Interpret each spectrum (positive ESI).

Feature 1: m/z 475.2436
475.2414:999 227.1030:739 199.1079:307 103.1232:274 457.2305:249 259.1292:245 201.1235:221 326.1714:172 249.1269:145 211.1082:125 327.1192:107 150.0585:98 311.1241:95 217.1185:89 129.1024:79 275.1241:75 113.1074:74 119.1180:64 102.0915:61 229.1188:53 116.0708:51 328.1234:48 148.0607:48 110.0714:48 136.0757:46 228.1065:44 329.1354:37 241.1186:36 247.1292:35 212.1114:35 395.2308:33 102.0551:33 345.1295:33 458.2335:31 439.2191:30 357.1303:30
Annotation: Tentative formulas, best first: C25H35N2O7+ (score 0.52, explains 79%). Top candidate: [M+H]+ of C25H34N2O7. If C25H35N2O7+: assigned ions: 329.1354 C14H21N2O7+, 327.1192 C14H19N2O7+, 311.1241 C14H19N2O6+, 275.1241 C11H19N2O6+, 259.1292 C11H19N2O5+, 249.1269 C18H17O+, 247.1292 C10H19N2O5+, 241.1186 C11H17N2O4+, 229.1188 C10H17N2O4+, 227.1030 C10H15N2O4+, 217.1185 C9H17N2O4+, 211.1082 C10H15N2O3+, 201.1235 C9H17N2O3+, 199.1079 C9H15N2O3+, 148.0607 C5H10NO4+, 136.0757 C8H10NO+, 129.1024 C6H13N2O+, 119.1180 C5H15N2O+, 116.0708 C5H10NO2+, 113.1074 C6H13N2+, 103.1232 C5H15N2+, 102.0915 C5H12NO+, 102.0551 C4H8NO2+. tR 1.7 min.

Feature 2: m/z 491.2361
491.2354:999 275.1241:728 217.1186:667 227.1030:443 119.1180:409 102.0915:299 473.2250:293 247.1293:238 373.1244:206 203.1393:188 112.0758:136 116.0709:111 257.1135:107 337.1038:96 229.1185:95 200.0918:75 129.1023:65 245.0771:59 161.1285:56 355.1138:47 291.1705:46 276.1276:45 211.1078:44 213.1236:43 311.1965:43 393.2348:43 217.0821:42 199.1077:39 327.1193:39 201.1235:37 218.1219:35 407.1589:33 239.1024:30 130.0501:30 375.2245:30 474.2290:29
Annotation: Likely formula C20H34N4O10 ([M+H]+, ion C20H35N4O10+). tR 1.7 min.
Peak assignments: 102.0915 = C5H12NO+; 112.0758 = C6H10NO+; 116.0709 = C5H10NO2+; 119.1180 = C5H15N2O+; 129.1023 = C6H13N2O+; 130.0501 = C5H8NO3+; 161.1285 = C7H17N2O2+; 199.1077 = C9H15N2O3+; 200.0918 = C9H14NO4+; 201.1235 = C9H17N2O3+; 203.1393 = C9H19N2O3+; 211.1078 = C10H15N2O3+; 213.1236 = C10H17N2O3+; 217.0821 = C8H13N2O5+; 217.1186 = C9H17N2O4+; 227.1030 = C10H15N2O4+; 229.1185 = C10H17N2O4+; 239.1024 = C11H15N2O4+; 245.0771 = C9H13N2O6+; 247.1293 = C10H19N2O5+; 257.1135 = C11H17N2O5+; 275.1241 = C11H19N2O6+; 291.1705 = C16H23N2O3+; 311.1965 = C16H27N2O4+ loss of C4H8N2O6; 327.1193 = C14H19N2O7+ loss of C6H16N2O3; 373.1244 = C15H21N2O9+ loss of C5H14N2O; 375.2245 = C16H31N4O6+ loss of C4H4O4; 393.2348 = C16H33N4O7+ loss of C4H2O3; 473.2250 = C20H33N4O9+ loss of H2O; 491.2354 = C20H35N4O10+ precursor

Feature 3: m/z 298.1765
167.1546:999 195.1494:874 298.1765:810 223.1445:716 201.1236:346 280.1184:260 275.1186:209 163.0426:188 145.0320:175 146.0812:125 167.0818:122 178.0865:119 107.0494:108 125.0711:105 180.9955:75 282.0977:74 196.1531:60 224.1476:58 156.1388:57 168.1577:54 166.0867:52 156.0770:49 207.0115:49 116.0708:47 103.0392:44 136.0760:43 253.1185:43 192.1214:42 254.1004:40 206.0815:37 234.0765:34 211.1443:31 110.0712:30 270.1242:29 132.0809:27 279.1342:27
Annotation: Best ion formula, uncertain: C14H24N3O4+. tR 1.6 min.
Peak assignments: 103.0392 = C4H7O3+ loss of C10H17N3O; 107.0494 = C7H7O+ loss of C7H17N3O3; 116.0708 = C5H10NO2+ loss of C9H14N2O2; 125.0711 = C6H9N2O+ loss of C8H15NO3; 136.0760 = C8H10NO+ loss of C6H14N2O3; 146.0812 = C6H12NO3+ loss of C8H12N2O; 156.0770 = C6H10N3O2+ loss of C8H14O2; 156.1388 = C9H18NO+ loss of C5H6N2O3; 166.0867 = C9H12NO2+ loss of C5H12N2O2; 167.0818 = C8H11N2O2+ loss of C6H13NO2; 167.1546 = C10H19N2+ loss of C4H5NO4; 178.0865 = C10H12NO2+ loss of C4H12N2O2; 195.1494 = C11H19N2O+ loss of C3H5NO3; 201.1236 = C9H17N2O3+ loss of C5H7NO; 223.1445 = C12H19N2O2+ loss of C2H5NO2; 253.1185 = C12H17N2O4+ loss of C2H7N; 298.1765 = C14H24N3O4+ precursor

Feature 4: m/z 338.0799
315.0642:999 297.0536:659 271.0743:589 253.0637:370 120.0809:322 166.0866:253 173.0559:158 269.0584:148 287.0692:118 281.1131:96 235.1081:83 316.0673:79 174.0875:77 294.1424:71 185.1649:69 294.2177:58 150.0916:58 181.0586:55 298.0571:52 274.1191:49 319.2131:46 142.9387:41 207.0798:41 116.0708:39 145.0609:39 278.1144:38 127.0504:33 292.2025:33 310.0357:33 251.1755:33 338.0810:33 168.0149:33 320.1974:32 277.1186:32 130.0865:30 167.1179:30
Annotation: Low-mass fragments fit 174.0875 C6H12N3O3+, 173.0559 C6H9N2O4+, 166.0866 C9H12NO2+, 150.0916 C9H12NO+, 120.0809 C8H10N+. tR 1.5 min.

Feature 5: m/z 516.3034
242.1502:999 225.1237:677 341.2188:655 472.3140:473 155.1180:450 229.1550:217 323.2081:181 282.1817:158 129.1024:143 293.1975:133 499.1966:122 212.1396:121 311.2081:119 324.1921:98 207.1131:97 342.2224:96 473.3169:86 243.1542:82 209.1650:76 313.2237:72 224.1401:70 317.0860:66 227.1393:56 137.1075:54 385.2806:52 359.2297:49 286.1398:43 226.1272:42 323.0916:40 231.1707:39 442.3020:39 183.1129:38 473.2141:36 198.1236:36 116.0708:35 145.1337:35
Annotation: Tentative formulas, best first: C23H42N5O8+ (score 0.32, explains 86%). Precursor loses CO2 to 472.3140. Low-mass fragments fit 155.1180 C8H15N2O+, 137.1075 C8H13N2+, 129.1024 C6H13N2O+. tR 1.9 min.

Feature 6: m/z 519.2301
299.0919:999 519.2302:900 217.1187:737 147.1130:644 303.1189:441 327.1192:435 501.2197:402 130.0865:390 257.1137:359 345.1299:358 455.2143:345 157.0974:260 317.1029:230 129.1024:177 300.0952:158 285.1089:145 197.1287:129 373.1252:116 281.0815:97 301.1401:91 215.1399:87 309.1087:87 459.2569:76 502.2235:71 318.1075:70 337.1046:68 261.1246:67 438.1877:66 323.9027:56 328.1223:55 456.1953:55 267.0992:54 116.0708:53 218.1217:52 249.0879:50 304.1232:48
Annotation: Best ion formula, uncertain: C21H35N4O11+. tR 1.6 min.
Peak assignments: 116.0708 = C5H10NO2+; 129.1024 = C6H13N2O+; 130.0865 = C6H12NO2+; 147.1130 = C6H15N2O2+; 157.0974 = C7H13N2O2+; 197.1287 = C10H17N2O2+; 215.1399 = C10H19N2O3+; 217.1187 = C9H17N2O4+; 249.0879 = C12H13N2O4+; 257.1137 = C11H17N2O5+; 261.1246 = C14H17N2O3+; 281.0815 = C17H13O4+; 285.1089 = C12H17N2O6+; 301.1401 = C13H21N2O6+; 303.1189 = C12H19N2O7+; 309.1087 = C14H17N2O6+; 327.1192 = C14H19N2O7+ loss of C7H16N2O4; 345.1299 = C14H21N2O8+ loss of C7H14N2O3; 373.1252 = C15H21N2O9+ loss of C6H14N2O2; 438.1877 = C20H28N3O8+ loss of CH7NO3; 455.2143 = C20H31N4O8+ loss of CH2O2 + H2O; 501.2197 = C21H33N4O10+ loss of H2O; 519.2302 = C21H35N4O11+ precursor

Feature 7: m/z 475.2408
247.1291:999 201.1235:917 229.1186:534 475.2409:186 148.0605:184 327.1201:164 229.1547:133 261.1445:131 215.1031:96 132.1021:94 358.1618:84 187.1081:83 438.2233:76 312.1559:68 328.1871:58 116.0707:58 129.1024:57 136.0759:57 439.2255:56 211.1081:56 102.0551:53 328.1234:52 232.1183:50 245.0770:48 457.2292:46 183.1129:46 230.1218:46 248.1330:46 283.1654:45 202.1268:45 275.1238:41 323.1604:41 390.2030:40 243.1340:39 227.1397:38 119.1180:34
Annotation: Likely formula C20H34N4O9 ([M+H]+, ion C20H35N4O9+). A better scan would help confirm this. tR 1.8 min.
Peak assignments: 102.0551 = C4H8NO2+; 116.0707 = C5H10NO2+; 129.1024 = C6H13N2O+; 132.1021 = C6H14NO2+; 136.0759 = C8H10NO+; 148.0605 = C5H10NO4+; 183.1129 = C9H15N2O2+; 187.1081 = C8H15N2O3+; 201.1235 = C9H17N2O3+; 211.1081 = C10H15N2O3+; 215.1031 = C9H15N2O4+; 229.1186 = C10H17N2O4+; 229.1547 = C11H21N2O3+; 232.1183 = C10H18NO5+; 245.0770 = C9H13N2O6+; 247.1291 = C10H19N2O5+; 261.1445 = C11H21N2O5+; 275.1238 = C11H19N2O6+; 283.1654 = C14H23N2O4+ loss of C6H12N2O5; 312.1559 = C14H22N3O5+ loss of C6H13NO4; 323.1604 = C16H23N2O5+ loss of C4H12N2O4; 328.1871 = C15H26N3O5+ loss of C5H9NO4; 358.1618 = C15H24N3O7+ loss of C5H11NO2; 457.2292 = C20H33N4O8+ loss of H2O; 475.2409 = C20H35N4O9+ precursor

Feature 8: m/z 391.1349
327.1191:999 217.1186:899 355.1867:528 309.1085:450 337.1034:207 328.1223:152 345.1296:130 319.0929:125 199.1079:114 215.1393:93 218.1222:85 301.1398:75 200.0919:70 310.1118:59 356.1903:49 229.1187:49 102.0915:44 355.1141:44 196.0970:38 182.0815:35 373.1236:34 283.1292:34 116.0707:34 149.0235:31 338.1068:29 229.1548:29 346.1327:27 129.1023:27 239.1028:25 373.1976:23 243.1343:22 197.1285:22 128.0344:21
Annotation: Likely formula C15H22N2O10 ([M+H]+, ion C15H23N2O10+). Likely class: Carboxylic acids and derivatives. tR 1.8 min.
Peak assignments: 102.0915 = C5H12NO+; 199.1079 = C9H15N2O3+ loss of C6H8O7; 200.0919 = C9H14NO4+ loss of C6H9NO6; 215.1393 = C10H19N2O3+ loss of C5H4O7; 217.1186 = C9H17N2O4+ loss of C6H6O6; 229.1187 = C10H17N2O4+ loss of C5H6O6; 301.1398 = C13H21N2O6+ loss of C2H2O4; 309.1085 = C14H17N2O6+ loss of CH6O4; 319.0929 = C15H15N2O6+ loss of H8O4; 327.1191 = C14H19N2O7+ loss of CH2O2 + H2O; 337.1034 = C15H17N2O7+ loss of 3 H2O; 345.1296 = C14H21N2O8+ loss of CH2O2; 355.1141 = C15H19N2O8+ loss of 2 H2O

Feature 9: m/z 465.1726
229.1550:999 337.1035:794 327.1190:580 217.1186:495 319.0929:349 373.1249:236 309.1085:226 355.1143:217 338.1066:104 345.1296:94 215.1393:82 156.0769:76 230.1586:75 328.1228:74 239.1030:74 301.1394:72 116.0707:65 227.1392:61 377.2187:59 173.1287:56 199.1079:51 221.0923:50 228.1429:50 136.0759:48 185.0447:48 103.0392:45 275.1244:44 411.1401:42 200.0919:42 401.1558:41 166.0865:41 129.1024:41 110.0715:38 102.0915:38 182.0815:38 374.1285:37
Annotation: Likely formula C18H28N2O12 ([M+H]+, ion C18H29N2O12+). tR 1.9 min.
Peak assignments: 103.0392 = C4H7O3+; 116.0707 = C5H10NO2+; 129.1024 = C6H13N2O+; 136.0759 = C8H10NO+; 166.0865 = C9H12NO2+; 173.1287 = C8H17N2O2+; 185.0447 = C8H9O5+; 199.1079 = C9H15N2O3+; 200.0919 = C9H14NO4+; 215.1393 = C10H19N2O3+; 217.1186 = C9H17N2O4+; 221.0923 = C11H13N2O3+; 227.1392 = C11H19N2O3+; 229.1550 = C11H21N2O3+; 239.1030 = C11H15N2O4+; 275.1244 = C11H19N2O6+ loss of C7H10O6; 301.1394 = C13H21N2O6+ loss of C5H8O6; 319.0929 = C15H15N2O6+ loss of C3H14O6; 327.1190 = C14H19N2O7+ loss of C4H10O5; 337.1035 = C15H17N2O7+ loss of C3H12O5; 345.1296 = C14H21N2O8+ loss of C4H8O4; 355.1143 = C15H19N2O8+ loss of C3H10O4; 373.1249 = C15H21N2O9+ loss of C3H8O3; 401.1558 = C17H25N2O9+ loss of CH2O2 + H2O; 411.1401 = C18H23N2O9+ loss of 3 H2O

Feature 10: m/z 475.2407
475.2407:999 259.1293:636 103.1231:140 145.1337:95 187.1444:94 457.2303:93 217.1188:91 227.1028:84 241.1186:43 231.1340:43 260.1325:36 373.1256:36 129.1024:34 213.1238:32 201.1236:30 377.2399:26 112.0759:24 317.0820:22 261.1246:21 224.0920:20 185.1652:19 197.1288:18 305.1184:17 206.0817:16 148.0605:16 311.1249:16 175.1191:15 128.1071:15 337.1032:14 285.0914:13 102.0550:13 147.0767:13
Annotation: Best ion formula, uncertain: C20H35N4O9+. A better scan would help confirm this. tR 1.5 min.
Peak assignments: 103.1231 = C5H15N2+; 129.1024 = C6H13N2O+; 145.1337 = C7H17N2O+; 187.1444 = C9H19N2O2+; 201.1236 = C9H17N2O3+; 213.1238 = C10H17N2O3+; 217.1188 = C9H17N2O4+; 227.1028 = C10H15N2O4+; 231.1340 = C10H19N2O4+; 241.1186 = C11H17N2O4+; 259.1293 = C11H19N2O5+; 373.1256 = C15H21N2O9+ loss of C5H14N2; 377.2399 = C16H33N4O6+ loss of C4H2O3; 457.2303 = C20H33N4O8+ loss of H2O; 475.2407 = C20H35N4O9+ precursor

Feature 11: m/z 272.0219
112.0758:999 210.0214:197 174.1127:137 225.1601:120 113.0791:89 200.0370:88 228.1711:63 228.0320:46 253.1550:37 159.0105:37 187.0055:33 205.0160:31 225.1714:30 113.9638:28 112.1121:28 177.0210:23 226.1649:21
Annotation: Likely iron adduct ion: FeC9H14NO5+. A better scan would help confirm this. tR 1.5 min.

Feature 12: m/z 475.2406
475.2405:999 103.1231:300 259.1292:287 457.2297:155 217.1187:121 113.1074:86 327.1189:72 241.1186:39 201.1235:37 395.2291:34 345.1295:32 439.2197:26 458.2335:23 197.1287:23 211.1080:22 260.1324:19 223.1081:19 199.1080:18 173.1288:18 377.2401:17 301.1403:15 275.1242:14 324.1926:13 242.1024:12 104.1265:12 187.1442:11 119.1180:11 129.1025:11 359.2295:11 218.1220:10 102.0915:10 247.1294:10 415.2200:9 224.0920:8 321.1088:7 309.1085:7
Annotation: Likely formula C20H34N4O9 ([M+H]+, ion C20H35N4O9+). tR 1.6 min.
Peak assignments: 103.1231 = C5H15N2+; 113.1074 = C6H13N2+; 173.1288 = C8H17N2O2+; 197.1287 = C10H17N2O2+; 199.1080 = C9H15N2O3+; 201.1235 = C9H17N2O3+; 211.1080 = C10H15N2O3+; 217.1187 = C9H17N2O4+; 223.1081 = C11H15N2O3+; 241.1186 = C11H17N2O4+; 242.1024 = C11H16NO5+; 259.1292 = C11H19N2O5+; 275.1242 = C11H19N2O6+; 301.1403 = C13H21N2O6+ loss of C7H14N2O3; 324.1926 = C16H26N3O4+ loss of C4H9NO5; 327.1189 = C14H19N2O7+ loss of C6H16N2O2; 345.1295 = C14H21N2O8+ loss of C6H14N2O; 377.2401 = C16H33N4O6+ loss of C4H2O3; 439.2197 = C20H31N4O7+ loss of 2 H2O; 457.2297 = C20H33N4O8+ loss of H2O; 475.2405 = C20H35N4O9+ precursor

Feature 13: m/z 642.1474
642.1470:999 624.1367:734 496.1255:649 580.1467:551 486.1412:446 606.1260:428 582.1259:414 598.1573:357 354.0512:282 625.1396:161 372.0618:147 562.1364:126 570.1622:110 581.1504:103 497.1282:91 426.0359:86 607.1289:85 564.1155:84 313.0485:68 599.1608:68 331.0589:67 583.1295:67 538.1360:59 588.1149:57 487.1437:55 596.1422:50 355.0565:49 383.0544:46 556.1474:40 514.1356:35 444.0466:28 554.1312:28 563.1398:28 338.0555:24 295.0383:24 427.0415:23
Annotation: Precursor loses H2O to 624.1367, 2 H2O to 606.1260, CO2 to 598.1573, C2H4O2 to 582.1259. tR 1.8 min.

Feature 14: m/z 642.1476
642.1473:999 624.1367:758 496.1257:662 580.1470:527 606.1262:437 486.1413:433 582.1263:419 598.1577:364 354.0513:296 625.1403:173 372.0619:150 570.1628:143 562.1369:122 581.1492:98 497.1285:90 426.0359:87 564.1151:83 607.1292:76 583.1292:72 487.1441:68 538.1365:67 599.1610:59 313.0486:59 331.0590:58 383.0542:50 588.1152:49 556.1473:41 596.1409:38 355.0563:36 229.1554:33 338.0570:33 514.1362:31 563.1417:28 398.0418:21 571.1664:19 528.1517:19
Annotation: Precursor loses H2O to 624.1367, 2 H2O to 606.1262, CO2 to 598.1577, C2H4O2 to 582.1263. tR 1.9 min.

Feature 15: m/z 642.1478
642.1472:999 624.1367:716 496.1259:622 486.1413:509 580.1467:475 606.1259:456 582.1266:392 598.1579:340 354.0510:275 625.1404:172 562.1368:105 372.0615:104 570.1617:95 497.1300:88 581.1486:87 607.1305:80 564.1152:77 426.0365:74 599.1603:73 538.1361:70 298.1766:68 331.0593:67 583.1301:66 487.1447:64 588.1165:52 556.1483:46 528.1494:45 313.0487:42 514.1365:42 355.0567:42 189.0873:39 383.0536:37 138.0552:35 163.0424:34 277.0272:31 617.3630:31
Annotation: Precursor loses H2O to 624.1367, 2 H2O to 606.1259, CO2 to 598.1579, C2H4O2 to 582.1266. tR 1.5 min.

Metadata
Organism: Flavobacterium sp. GV069
Instrument: Q Exactive
Preparation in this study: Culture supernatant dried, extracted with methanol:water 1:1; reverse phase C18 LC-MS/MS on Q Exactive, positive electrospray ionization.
Strain: Flavobacterium sp. GV069
Method: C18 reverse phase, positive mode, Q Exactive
Extract: methanol-water (1:1)
Material: culture supernatant
Medium: R2A
Study: Populus trees 153 microbial isolates
Accession: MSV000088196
